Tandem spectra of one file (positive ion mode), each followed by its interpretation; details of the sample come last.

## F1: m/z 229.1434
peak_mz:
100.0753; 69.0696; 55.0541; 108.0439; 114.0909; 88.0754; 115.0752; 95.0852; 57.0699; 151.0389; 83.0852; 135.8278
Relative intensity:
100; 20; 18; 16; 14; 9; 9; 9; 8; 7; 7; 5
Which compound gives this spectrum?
Ion formula probably C12H21O4+. This ion alone may not settle the call. Much of the strong signal is not assigned to this ion. tR 41.6 min.

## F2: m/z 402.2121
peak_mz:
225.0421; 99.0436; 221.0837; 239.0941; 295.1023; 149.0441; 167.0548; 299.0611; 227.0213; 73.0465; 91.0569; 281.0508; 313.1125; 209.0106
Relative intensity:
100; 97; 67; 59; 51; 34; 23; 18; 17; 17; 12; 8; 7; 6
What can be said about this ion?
Likely siloxane background ion. Estimated probability 0.95. tR 41.6 min.

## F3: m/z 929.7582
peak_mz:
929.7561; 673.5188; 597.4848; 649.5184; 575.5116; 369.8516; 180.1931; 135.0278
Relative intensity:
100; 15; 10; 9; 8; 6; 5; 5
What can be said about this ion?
Ion C61H101O6+, likely [M+H]+ of C61H100O6; structure open. Likely class: Glycerolipids. Estimated probability 0.78. tR 41.5 min.
Peak assignments: 929.7561: C61H101O6+ precursor; 673.5188: C45H69O4+; 649.5184: C43H69O4+; 597.4848: C39H65O4+; 135.0278: C4H7O5+

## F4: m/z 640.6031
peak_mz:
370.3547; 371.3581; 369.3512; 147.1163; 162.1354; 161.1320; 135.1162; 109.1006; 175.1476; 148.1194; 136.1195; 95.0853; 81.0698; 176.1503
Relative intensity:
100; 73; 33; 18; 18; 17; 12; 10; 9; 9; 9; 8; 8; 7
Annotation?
Composition C43H78NO2+; not identified further. tR 41.9 min.

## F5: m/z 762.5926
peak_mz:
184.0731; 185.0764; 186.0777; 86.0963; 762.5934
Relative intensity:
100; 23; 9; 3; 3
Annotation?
Probably PC 34:1, C42H82NO8P, as [M+H]+. What was isolated is the M+2 isotope of that ion. Estimated probability 0.73. tR 41.8 min.

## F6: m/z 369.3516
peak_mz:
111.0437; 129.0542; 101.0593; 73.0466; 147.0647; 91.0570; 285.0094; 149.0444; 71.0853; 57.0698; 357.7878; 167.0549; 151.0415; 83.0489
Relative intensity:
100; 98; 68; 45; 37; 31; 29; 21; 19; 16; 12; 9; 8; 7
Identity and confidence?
By mass alone: 147.0647 C6H11O4+, 129.0542 C6H9O3+, 111.0437 C6H7O2+, 101.0593 C5H9O2+, 83.0489 C5H7O+, 71.0853 C5H11+, 57.0698 C4H9+. tR 41.6 min.

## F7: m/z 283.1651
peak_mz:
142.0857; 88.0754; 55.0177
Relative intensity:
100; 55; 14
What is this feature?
Ion formula probably C14H23N2O4+. Estimated probability 0.74. tR 41.9 min.
Peak assignments: 142.0857: C7H12NO2+; 88.0754: C4H10NO+; 55.0177: C3H3O+

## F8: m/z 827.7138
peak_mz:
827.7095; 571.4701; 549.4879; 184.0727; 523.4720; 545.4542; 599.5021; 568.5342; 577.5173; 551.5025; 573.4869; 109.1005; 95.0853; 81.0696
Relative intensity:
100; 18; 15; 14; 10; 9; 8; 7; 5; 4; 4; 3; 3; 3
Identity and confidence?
By mass alone: 109.1005 C8H13+, 95.0853 C7H11+, 81.0696 C6H9+. tR 42.0 min.

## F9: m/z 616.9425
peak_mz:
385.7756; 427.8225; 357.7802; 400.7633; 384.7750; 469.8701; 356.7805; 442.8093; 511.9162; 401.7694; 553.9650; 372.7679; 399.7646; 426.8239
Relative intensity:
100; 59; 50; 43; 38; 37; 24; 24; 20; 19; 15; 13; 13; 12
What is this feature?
Likely inorganic or metal-containing ion. Estimated probability 0.80. tR 41.6 min.

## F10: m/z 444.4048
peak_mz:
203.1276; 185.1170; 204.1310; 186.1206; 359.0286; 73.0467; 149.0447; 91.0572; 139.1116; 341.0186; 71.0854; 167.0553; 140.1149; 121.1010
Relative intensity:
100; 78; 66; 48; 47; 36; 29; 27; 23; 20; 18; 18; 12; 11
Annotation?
Ion C26H54NO4+, likely [M+NH4]+ of C26H50O4; structure open. Much of the strong signal is not assigned to this ion. tR 41.9 min.

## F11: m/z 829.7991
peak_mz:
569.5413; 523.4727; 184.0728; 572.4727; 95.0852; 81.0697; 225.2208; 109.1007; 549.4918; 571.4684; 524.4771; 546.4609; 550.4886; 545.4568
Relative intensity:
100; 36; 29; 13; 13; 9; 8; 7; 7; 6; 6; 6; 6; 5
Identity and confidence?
By mass alone: 109.1007 C8H13+, 95.0852 C7H11+, 81.0697 C6H9+. tR 42.0 min.

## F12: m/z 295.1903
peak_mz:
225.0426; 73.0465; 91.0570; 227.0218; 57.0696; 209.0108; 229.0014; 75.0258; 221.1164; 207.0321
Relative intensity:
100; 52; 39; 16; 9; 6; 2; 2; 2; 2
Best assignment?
Likely siloxane background ion. Estimated probability 0.95. tR 41.5 min.

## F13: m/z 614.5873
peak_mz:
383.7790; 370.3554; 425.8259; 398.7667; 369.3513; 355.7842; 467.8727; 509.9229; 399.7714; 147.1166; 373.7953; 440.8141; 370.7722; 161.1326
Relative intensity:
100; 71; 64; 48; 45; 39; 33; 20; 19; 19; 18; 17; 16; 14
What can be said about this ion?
Ion formula probably C41H76NO2+. Much of the strong signal is not assigned to this ion. tR 42.0 min.

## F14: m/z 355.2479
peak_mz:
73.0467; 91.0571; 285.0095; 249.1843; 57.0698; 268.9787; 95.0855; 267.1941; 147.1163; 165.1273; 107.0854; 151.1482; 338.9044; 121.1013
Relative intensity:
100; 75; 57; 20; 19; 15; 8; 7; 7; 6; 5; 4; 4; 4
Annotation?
Likely siloxane background ion. Estimated probability 0.95. tR 41.9 min.

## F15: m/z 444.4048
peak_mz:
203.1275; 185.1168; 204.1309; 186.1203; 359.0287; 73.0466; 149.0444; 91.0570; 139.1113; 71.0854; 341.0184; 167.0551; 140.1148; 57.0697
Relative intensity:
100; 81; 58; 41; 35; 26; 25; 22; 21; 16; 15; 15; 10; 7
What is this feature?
Ion C26H54NO4+, likely [M+NH4]+ of C26H50O4; structure open. Much of the strong signal is not assigned to this ion. tR 41.6 min.

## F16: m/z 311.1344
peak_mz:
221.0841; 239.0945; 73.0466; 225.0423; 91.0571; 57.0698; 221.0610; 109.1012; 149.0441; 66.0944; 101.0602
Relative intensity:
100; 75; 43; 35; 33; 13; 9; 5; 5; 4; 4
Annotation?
Likely siloxane background ion. Estimated probability 0.95. tR 41.5 min.

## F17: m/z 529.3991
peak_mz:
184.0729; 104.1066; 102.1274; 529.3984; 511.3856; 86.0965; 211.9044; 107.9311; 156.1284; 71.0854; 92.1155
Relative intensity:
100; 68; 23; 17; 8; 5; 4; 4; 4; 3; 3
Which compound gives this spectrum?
Ranked ion formulas (unconfirmed): C32H53N2O4+ 0.71. Assuming C32H53N2O4+: main product ions: 104.1066 C5H14NO+, 102.1274 C6H16N+, 86.0965 C5H12N+. tR 41.8 min.

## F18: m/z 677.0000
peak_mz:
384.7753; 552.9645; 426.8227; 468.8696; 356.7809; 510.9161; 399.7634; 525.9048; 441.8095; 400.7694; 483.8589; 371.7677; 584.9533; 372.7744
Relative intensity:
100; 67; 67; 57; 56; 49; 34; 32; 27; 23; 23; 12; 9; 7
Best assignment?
Likely inorganic or metal-containing ion. Estimated probability 0.80. tR 42.0 min.

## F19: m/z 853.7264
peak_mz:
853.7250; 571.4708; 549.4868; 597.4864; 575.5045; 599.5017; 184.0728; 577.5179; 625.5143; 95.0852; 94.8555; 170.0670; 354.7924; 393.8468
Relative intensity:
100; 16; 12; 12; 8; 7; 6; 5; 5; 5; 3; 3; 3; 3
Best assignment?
By mass alone: 95.0852 C7H11+. tR 41.8 min.

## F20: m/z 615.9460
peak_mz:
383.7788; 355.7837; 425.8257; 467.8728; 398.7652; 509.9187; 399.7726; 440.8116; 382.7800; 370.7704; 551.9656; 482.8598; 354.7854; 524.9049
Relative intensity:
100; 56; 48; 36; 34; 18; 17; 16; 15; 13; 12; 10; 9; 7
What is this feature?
Likely inorganic or metal-containing ion. Estimated probability 0.80. tR 41.6 min.

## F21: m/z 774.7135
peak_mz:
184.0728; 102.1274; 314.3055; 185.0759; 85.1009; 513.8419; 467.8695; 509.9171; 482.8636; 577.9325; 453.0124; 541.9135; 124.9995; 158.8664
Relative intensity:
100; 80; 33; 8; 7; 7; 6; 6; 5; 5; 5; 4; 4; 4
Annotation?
By mass alone: 102.1274 C6H16N+, 85.1009 C6H13+. tR 41.5 min.

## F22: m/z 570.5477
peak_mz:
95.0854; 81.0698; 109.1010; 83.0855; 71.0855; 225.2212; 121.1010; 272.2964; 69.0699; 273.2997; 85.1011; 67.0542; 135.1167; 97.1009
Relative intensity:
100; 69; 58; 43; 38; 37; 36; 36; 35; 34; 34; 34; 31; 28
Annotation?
By mass alone: 135.1167 C10H15+, 121.1010 C9H13+, 109.1010 C8H13+, 97.1009 C7H13+, 95.0854 C7H11+, 85.1011 C6H13+, 83.0855 C6H11+, 81.0698 C6H9+, 71.0855 C5H11+, 69.0699 C5H9+, 67.0542 C5H7+. Ranked ion formulas (unconfirmed): C35H72NO4+ 0.32. tR 41.8 min.

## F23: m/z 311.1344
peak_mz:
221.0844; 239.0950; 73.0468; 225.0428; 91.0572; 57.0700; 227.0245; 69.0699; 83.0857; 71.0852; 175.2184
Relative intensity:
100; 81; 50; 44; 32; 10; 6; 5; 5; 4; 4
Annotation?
Likely siloxane background ion. Estimated probability 0.95. tR 41.9 min.

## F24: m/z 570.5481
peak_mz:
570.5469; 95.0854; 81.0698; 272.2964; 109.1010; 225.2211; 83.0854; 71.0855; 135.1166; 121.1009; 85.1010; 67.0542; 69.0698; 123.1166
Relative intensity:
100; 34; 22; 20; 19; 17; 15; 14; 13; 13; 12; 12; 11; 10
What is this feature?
By mass alone: 135.1166 C10H15+, 123.1166 C9H15+, 121.1009 C9H13+, 109.1010 C8H13+, 95.0854 C7H11+, 85.1010 C6H13+, 83.0854 C6H11+, 81.0698 C6H9+, 71.0855 C5H11+, 69.0698 C5H9+, 67.0542 C5H7+. tR 41.8 min.

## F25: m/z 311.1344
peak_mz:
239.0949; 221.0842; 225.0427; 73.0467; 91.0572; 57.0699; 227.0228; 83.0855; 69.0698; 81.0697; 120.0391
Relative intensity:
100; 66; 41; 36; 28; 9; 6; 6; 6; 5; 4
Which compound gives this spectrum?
Likely siloxane background ion. Estimated probability 0.95. tR 42.1 min.

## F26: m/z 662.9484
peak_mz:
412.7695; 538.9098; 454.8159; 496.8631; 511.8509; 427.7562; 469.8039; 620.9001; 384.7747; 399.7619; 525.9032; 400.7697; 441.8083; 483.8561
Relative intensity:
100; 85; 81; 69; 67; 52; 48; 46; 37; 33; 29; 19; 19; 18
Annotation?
Likely inorganic or metal-containing ion. Estimated probability 0.80. tR 41.9 min.

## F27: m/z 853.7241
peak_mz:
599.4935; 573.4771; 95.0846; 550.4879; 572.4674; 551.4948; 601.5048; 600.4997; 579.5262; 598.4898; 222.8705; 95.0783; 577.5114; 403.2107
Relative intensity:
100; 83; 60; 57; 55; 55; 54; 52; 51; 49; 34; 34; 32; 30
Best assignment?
Composition C53H98NaO6+; not identified further. A better scan would help confirm this. Much of the strong signal is not assigned to this ion. tR 41.9 min.

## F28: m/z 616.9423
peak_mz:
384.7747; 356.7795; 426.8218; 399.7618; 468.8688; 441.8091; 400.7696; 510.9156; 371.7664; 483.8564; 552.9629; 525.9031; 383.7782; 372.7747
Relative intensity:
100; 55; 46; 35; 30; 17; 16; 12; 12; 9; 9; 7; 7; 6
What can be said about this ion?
Likely inorganic or metal-containing ion. Estimated probability 0.80. tR 42.0 min.

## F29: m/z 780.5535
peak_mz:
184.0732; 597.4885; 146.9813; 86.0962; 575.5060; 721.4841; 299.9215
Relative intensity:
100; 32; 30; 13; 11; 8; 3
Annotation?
Ion formula probably C42H80NNaO8P+. Likely class: Glycerophospholipids. Estimated probability 0.62. tR 41.8 min.
Peak assignments: 575.5060: C40H65NO+•; 146.9813: C2H5NaO4P+; 86.0962: C5H12N+

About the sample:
Organism or sample type: Homo sapiens
Mass spectrometer: Orbitrap Eclipse
Study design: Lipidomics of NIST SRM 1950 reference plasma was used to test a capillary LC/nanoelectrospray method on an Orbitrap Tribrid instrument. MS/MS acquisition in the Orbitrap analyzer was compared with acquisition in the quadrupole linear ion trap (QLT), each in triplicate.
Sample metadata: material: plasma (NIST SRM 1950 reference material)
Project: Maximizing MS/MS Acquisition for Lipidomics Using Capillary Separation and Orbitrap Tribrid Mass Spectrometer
